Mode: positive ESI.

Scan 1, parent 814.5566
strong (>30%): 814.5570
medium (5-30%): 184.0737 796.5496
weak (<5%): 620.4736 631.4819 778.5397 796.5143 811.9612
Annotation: Neutral losses: H2O to 796.5496. Fragments: 796.5496 C44H79NO9P+, 184.0737 C5H15NO4P+. C44H81NO10P+; most likely C44H80NO10P as [M+H]+. No structure assigned. Class: Glycerophospholipids. Retention 3.8 min.

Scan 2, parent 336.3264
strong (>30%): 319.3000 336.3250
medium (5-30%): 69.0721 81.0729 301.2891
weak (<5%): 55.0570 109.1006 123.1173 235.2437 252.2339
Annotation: Main product ions: 319.3000 C22H39O+, 301.2891 C22H37+, 123.1173 C9H15+, 109.1006 C8H13+. Tentative composition C22H42NO+. Retention 3.8 min.

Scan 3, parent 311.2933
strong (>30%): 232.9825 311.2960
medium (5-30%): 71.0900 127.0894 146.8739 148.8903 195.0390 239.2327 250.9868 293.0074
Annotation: The ion is C20H39O2+. A better scan would help confirm this. Retention 3.9 min.

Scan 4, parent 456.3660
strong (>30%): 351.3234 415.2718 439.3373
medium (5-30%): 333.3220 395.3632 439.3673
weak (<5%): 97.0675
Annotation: Tentative composition C26H50NO5+. A better scan would help confirm this. Retention 4.0 min.

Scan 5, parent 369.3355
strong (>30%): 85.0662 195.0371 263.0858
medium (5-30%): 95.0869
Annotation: Tentative composition C23H45O3+. A better scan would help confirm this. Retention 4.1 min.

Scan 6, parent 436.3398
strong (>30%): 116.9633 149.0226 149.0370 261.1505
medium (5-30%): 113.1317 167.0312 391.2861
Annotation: Main product ions: 391.2861 C24H39O4+, 149.0226 C8H5O3+, 113.1317 C8H17+. Tentative composition C26H46NO4+. Retention 4.1 min.
Structure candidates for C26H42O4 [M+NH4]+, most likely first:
- 16% 2-octadecoxycarbonylbenzoic acid, CCCCCCCCCCCCCCCCCCOC(=O)c1ccccc1C(=O)O
- 6% Dinonyl phthalate, CCCCCCCCCOC(=O)c1ccccc1C(=O)OCCCCCCCCC
- 5% Octyl decyl phthalate, CCCCCCCCCCOC(=O)c1ccccc1C(=O)OCCCCCCCC
- 73% something else

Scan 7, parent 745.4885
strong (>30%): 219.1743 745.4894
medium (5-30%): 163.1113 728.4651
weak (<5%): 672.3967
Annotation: Neutral losses: NH3 to 728.4651. Assigned ions: 728.4651 C44H62N3O6+, 219.1743 C15H23O+, 163.1113 C11H15O+. Tentatively CC(C)(C)c1cc(Cn2c(=O)n(Cc3cc(C(C)(C)C)c(O)c(C(C)(C)C)c3)c(=O)n(Cc3cc(C(C)(C)C)c(O)c(C(C)(C)C)c3)c2=O)ccc1O (C44H61N3O6, [M+NH4]+). Class: Benzene and substituted derivatives. Retention 4.2 min.
Structure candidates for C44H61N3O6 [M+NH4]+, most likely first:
- 67% CC(C)(C)c1cc(Cn2c(=O)n(Cc3cc(C(C)(C)C)c(O)c(C(C)(C)C)c3)c(=O)n(Cc3cc(C(C)(C)C)c(O)c(C(C)(C)C)c3)c2=O)ccc1O
- 33% something else

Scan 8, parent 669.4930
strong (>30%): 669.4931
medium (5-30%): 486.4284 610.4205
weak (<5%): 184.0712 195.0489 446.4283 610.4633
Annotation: Neutral losses: C3H9N to 610.4205. Fragments: 610.4205 C32H62NNaO6P+, 486.4284 C30H57NNaO2+. Tentatively the lipid SM 30:1;O2 (C35H71N2O6P, [M+Na]+). Retention 4.4 min.

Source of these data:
Species: Homo sapiens
This injection: method: QTOF positive mode; material: plasma
Project: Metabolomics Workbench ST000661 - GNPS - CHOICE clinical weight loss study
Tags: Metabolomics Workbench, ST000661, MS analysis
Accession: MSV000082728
